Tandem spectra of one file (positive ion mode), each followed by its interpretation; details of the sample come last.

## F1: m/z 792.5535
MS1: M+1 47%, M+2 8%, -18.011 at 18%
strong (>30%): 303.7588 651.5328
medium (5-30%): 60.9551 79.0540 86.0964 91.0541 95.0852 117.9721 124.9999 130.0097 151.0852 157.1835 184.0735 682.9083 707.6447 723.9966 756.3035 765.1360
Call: The ion is C45H79NO8P+. RT = 7.0 min Energy setting: 40.

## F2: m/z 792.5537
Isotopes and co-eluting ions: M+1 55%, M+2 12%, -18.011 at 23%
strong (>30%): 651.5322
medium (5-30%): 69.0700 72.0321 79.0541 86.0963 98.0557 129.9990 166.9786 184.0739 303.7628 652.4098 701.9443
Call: The ion is C45H79NO8P+. RT = 7.1 min Energy setting: 40.

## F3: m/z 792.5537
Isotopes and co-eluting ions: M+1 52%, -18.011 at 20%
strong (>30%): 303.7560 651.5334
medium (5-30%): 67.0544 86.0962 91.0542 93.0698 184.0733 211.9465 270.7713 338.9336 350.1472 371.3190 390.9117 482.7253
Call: Best ion formula, uncertain: C45H79NO8P+. RT = 7.1 min Energy setting: 40.
Peak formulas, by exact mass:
m/z 67.0544 C5H7+
m/z 86.0962 C5H12N+
m/z 91.0542 C7H7+
m/z 93.0698 C7H9+
m/z 371.3190 C25H41NO+•
m/z 651.5334 C43H71O4+

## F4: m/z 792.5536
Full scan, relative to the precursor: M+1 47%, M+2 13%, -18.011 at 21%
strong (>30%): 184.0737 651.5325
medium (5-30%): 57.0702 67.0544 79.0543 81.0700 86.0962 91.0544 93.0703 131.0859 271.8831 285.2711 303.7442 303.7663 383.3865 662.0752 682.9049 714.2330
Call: Best ion formula, uncertain: C45H79NO8P+. RT = 7.3 min Energy setting: 40.

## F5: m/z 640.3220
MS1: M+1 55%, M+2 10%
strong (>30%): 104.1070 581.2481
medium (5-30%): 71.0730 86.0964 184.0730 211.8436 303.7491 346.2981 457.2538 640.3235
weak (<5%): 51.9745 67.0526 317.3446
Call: Likely the lipid PC 22:4;O2 (C30H52NO10P, [M+Na]+). RT = 7.4 min Energy setting: 40.
Peak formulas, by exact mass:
m/z 86.0964 C5H12N+
m/z 104.1070 C5H14NO+
m/z 581.2481 C27H43NaO10P+ (loss of C3H9N)
m/z 640.3235 precursor

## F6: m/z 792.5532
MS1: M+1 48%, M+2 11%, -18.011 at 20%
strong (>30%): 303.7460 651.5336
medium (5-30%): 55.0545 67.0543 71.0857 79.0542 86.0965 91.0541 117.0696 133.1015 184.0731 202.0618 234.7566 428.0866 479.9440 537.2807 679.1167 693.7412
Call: Best ion formula, uncertain: C45H79NO8P+. RT = 7.5 min Energy setting: 40.
Peak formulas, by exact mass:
m/z 55.0545 C4H7+
m/z 67.0543 C5H7+
m/z 71.0857 C5H11+
m/z 79.0542 C6H7+
m/z 86.0965 C5H12N+
m/z 91.0541 C7H7+
m/z 117.0696 C9H9+
m/z 133.1015 C10H13+
m/z 202.0618 C8H13NO3P+
m/z 651.5336 C43H71O4+

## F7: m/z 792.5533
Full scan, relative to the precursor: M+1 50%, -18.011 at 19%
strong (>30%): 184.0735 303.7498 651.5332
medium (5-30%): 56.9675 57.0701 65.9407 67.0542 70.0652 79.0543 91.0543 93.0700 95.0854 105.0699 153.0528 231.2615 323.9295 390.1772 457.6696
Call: The ion is C45H79NO8P+. RT = 7.6 min Energy setting: 40.

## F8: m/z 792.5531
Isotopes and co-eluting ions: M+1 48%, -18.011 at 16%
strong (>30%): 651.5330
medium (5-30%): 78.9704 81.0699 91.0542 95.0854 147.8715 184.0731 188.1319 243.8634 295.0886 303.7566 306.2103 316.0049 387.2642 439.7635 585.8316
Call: The ion is C45H79NO8P+. RT = 7.7 min Energy setting: 40.

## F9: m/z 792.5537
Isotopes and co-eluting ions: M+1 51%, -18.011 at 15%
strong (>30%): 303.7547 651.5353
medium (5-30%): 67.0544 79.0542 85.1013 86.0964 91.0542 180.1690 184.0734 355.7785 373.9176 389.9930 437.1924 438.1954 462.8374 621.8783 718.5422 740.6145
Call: Best ion formula, uncertain: C45H79NO8P+. RT = 7.9 min Energy setting: 40.
Peak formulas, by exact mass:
m/z 67.0544 C5H7+
m/z 79.0542 C6H7+
m/z 85.1013 C6H13+
m/z 86.0964 C5H12N+
m/z 91.0542 C7H7+
m/z 651.5353 C43H71O4+

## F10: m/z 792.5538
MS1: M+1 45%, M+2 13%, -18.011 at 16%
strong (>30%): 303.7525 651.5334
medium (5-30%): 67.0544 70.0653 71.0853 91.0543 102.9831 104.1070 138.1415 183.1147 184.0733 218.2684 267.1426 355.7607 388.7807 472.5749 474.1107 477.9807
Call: Best ion formula, uncertain: C45H79NO8P+. RT = 8.0 min Energy setting: 40.
Peak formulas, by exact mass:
m/z 67.0544 C5H7+
m/z 70.0653 C4H8N+
m/z 71.0853 C5H11+
m/z 91.0543 C7H7+
m/z 104.1070 C5H14NO+
m/z 183.1147 C7H20O3P+
m/z 651.5334 C43H71O4+

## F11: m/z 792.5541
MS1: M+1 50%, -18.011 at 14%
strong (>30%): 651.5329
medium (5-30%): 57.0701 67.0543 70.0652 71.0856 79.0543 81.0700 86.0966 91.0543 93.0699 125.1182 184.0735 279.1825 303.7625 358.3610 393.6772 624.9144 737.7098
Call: Best ion formula, uncertain: C45H79NO8P+. RT = 8.1 min Energy setting: 40.
Peak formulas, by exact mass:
m/z 57.0701 C4H9+
m/z 67.0543 C5H7+
m/z 70.0652 C4H8N+
m/z 71.0856 C5H11+
m/z 79.0543 C6H7+
m/z 81.0700 C6H9+
m/z 86.0966 C5H12N+
m/z 91.0543 C7H7+
m/z 93.0699 C7H9+
m/z 279.1825 C16H25NO3+•

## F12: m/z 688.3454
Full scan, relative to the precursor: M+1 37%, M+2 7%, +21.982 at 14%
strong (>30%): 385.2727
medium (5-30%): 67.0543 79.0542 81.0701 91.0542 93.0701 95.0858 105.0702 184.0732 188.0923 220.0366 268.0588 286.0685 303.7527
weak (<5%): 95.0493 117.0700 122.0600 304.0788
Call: Best ion formula, uncertain: C33H55NO12P+. RT = 9.2 min Energy setting: 40.
Peak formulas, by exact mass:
m/z 67.0543 C5H7+
m/z 79.0542 C6H7+
m/z 81.0701 C6H9+
m/z 91.0542 C7H7+
m/z 93.0701 C7H9+
m/z 95.0493 C6H7O+
m/z 95.0858 C7H11+
m/z 105.0702 C8H9+
m/z 117.0700 C9H9+
m/z 122.0600 C7H8NO+
m/z 188.0923 C8H14NO4+
m/z 220.0366 C7H11NO5P+
m/z 268.0588 C8H15NO7P+
m/z 286.0685 C8H17NO8P+
m/z 304.0788 C8H19NO9P+
Candidates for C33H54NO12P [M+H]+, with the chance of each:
CCC=CCC=CCC=CCC=CCC=CCC=CCCC(=O)OC(CO)COP(=O)(O)OCCNCC1(O)OCC(O)C(O)C1O, p=30%
CCC=CCC=CCC=CCC=CCC=CCC=CCCC(=O)OCC(O)COP(=O)(O)OCCNCC1(O)OCC(O)C(O)C1O, p=20%
not listed, p=50%

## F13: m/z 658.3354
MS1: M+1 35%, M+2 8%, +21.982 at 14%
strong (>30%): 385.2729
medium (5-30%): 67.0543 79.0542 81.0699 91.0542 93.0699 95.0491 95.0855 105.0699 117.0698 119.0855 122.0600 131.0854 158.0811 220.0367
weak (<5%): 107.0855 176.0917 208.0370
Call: Small ions: 158.0811 C7H12NO3+, 131.0854 C10H11+, 122.0600 C7H8NO+, 119.0855 C9H11+, 117.0698 C9H9+, 105.0699 C8H9+, 95.0855 C7H11+, 93.0699 C7H9+, 91.0542 C7H7+, 81.0699 C6H9+, 79.0542 C6H7+, 67.0543 C5H7+. Often a marker: 91.0542 (benzyl or tropylium); isomers are possible. Tentative formulas, best first: C39H48NO8+, score 0.47. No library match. RT = 9.2 min Energy setting: 40.

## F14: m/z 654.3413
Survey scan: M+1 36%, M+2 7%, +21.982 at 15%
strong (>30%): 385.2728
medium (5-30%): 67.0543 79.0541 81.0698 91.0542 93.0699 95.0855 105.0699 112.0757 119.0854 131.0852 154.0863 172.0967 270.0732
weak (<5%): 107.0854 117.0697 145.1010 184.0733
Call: Small ions: 154.0863 C8H12NO2+, 131.0852 C10H11+, 119.0854 C9H11+, 112.0757 C6H10NO+, 105.0699 C8H9+, 95.0855 C7H11+, 93.0699 C7H9+, 91.0542 C7H7+, 81.0698 C6H9+, 79.0541 C6H7+, 67.0543 C5H7+. Often a marker: 91.0542 (benzyl or tropylium); isomers are possible. Tentative formulas, best first: C40H48NO7+, score 0.46. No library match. RT = 9.2 min Energy setting: 40.

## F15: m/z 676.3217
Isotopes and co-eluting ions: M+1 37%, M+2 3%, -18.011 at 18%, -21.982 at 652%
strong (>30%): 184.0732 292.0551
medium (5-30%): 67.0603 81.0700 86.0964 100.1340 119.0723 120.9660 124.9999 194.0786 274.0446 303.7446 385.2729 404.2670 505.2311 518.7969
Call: Small ions: 86.0964 C5H12N+, 81.0700 C6H9+. No formula scored well. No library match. RT = 9.2 min Energy setting: 40.

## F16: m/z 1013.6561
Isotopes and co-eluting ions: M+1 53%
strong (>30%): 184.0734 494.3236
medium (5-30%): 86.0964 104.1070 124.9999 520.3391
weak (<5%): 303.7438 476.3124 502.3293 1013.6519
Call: The ion is C48H100N2NaO14P2+. This scan alone may not settle the call. RT = 9.3 min Energy setting: 40.
Peak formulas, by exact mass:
m/z 86.0964 C5H12N+
m/z 104.1070 C5H14NO+
m/z 1013.6519 precursor

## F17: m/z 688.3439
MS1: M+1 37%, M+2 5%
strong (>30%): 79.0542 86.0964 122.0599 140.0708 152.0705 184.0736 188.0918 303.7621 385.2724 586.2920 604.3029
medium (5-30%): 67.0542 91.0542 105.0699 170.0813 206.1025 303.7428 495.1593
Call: [M+H]+ of C33H54NO12P; a weak lead is CCC=CCC=CCC=CCC=CCC=CCC=CCCC(=O)OC(CO)COP(=O)(O)OCCNCC1(O)OCC(O)C(O)C1O or something close to it. This scan alone may not settle the call. RT = 9.3 min Energy setting: 40.
Peak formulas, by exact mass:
m/z 67.0542 C5H7+
m/z 79.0542 C6H7+
m/z 86.0964 C5H12N+
m/z 91.0542 C7H7+
m/z 105.0699 C8H9+
m/z 122.0599 C7H8NO+
m/z 140.0708 C7H10NO2+
m/z 152.0705 C8H10NO2+
m/z 170.0813 C8H12NO3+
m/z 188.0918 C8H14NO4+
m/z 206.1025 C8H16NO5+
m/z 586.2920 C32H45NO7P+
m/z 604.3029 C32H47NO8P+ (loss of CH8O4)
Candidates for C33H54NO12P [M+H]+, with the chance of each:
CCC=CCC=CCC=CCC=CCC=CCC=CCCC(=O)OCC(O)COP(=O)(O)OCCNCC1(O)OCC(O)C(O)C1O, p=26%
CCC=CCC=CCC=CCC=CCC=CCC=CCCC(=O)OC(CO)COP(=O)(O)OCCNCC1(O)OCC(O)C(O)C1O, p=21%
not listed, p=53%

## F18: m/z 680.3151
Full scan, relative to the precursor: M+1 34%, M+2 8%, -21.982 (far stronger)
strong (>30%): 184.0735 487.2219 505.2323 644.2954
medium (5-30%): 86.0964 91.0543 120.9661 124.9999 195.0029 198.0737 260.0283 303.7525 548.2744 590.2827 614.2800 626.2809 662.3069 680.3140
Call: Losses from the precursor: 2 H2O to 644.2954, C5H8O4 to 548.2744. Small ions: 91.0543 C7H7+, 86.0964 C5H12N+. No formula scored well. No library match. RT = 9.3 min Energy setting: 40.

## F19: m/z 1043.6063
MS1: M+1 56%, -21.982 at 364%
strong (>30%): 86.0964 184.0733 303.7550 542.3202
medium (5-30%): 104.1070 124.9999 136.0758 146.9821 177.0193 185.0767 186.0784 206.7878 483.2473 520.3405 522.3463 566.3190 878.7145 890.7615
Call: Small ions: 136.0758 C8H10NO+, 104.1070 C5H14NO+, 86.0964 C5H12N+. Often a marker: 104.1070 (choline); isomers are possible. No formula scored well. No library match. RT = 9.3 min Energy setting: 40.

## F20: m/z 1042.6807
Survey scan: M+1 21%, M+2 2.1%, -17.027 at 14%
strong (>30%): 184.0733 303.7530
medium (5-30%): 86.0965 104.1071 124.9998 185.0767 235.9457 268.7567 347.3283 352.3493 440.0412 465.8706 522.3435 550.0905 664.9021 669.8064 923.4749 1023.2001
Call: Small ions: 104.1071 C5H14NO+, 86.0965 C5H12N+. Often a marker: 104.1071 (choline); isomers are possible. No formula scored well. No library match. RT = 9.3 min Energy setting: 40.

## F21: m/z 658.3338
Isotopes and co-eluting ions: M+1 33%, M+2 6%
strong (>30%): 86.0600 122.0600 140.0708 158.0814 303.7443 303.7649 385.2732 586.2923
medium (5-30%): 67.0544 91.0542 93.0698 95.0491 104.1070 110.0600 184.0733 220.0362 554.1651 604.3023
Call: Losses from the precursor: 3 H2O to 604.3023. Small ions: 158.0814 C7H12NO3+, 140.0708 C7H10NO2+, 104.1070 C5H14NO+, 93.0698 C7H9+, 91.0542 C7H7+, 86.0600 C4H8NO+, 67.0544 C5H7+. Often a marker: 104.1070 (choline), 91.0542 (benzyl or tropylium); isomers are possible. Tentative formulas, best first: C32H53NO11P+, score 0.34. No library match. RT = 9.3 min Energy setting: 40.

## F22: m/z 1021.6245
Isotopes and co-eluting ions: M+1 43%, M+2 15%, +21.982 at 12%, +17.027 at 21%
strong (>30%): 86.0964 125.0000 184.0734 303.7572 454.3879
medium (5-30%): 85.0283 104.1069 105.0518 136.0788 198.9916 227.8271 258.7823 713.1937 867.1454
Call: Small ions: 104.1069 C5H14NO+, 86.0964 C5H12N+, 85.0283 C4H5O2+. Often a marker: 104.1069 (choline); isomers are possible. No formula scored well. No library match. RT = 9.3 min Energy setting: 40.

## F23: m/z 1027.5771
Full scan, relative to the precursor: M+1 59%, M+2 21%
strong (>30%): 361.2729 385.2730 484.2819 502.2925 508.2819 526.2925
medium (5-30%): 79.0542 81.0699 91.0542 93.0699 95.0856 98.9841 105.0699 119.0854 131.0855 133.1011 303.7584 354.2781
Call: Small ions: 133.1011 C10H13+, 131.0855 C10H11+, 119.0854 C9H11+, 105.0699 C8H9+, 95.0856 C7H11+, 93.0699 C7H9+, 91.0542 C7H7+, 81.0699 C6H9+, 79.0542 C6H7+. Often a marker: 91.0542 (benzyl or tropylium); isomers are possible. No formula scored well. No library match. RT = 9.3 min Energy setting: 40.

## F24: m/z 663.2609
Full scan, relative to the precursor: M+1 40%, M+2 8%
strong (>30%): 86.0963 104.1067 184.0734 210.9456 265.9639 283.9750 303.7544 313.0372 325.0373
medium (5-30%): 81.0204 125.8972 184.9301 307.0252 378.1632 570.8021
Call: Small ions: 104.1067 C5H14NO+, 86.0963 C5H12N+. Often a marker: 104.1067 (choline); isomers are possible. No formula scored well. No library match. RT = 9.4 min Energy setting: 40.

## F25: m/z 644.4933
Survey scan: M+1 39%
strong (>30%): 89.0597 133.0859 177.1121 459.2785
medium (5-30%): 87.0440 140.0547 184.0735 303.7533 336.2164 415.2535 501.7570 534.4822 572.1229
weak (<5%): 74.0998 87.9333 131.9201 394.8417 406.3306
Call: Likely formula C32H66O11 ([M+NH4]+, ion C32H70NO11+). Likely class: Organooxygen compounds. RT = 9.4 min Energy setting: 40.
Peak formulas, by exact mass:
m/z 87.0440 C4H7O2+
m/z 89.0597 C4H9O2+
m/z 133.0859 C6H13O3+
m/z 177.1121 C8H17O4+
m/z 336.2164 C19H30NO4+
m/z 415.2535 C18H39O10+
m/z 459.2785 C20H43O11+
Candidates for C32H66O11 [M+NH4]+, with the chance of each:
CCCCCCCCCCCCOCCOCCOCCOCCOCCOCCOCCOCCOCCOCCO, p=37%
CC(C)CC(C)CC(CC(C)C)OCCOCCOCCOCCOCCOCCOCCOCCOCCOCCO, p=6%
CCCCCCCCCCC(C)OCCOCCOCCOCCOCCOCCOCCOCCOCCOCCO (in silico), p=4%
not listed, p=53%

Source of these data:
Source: Homo sapiens
Instrument: Thermo Q Exactive HF-X Orbitrap
Material: monocytes (cultured cells)
Method: reversed phase C18, positive mode
Treatment: beta-glucan
Run details: chromatography: Reversed phase; ACQUITY UPLC BEH C18 (100 x 2.1mm,1.7um); sample source: Cultured cells
Data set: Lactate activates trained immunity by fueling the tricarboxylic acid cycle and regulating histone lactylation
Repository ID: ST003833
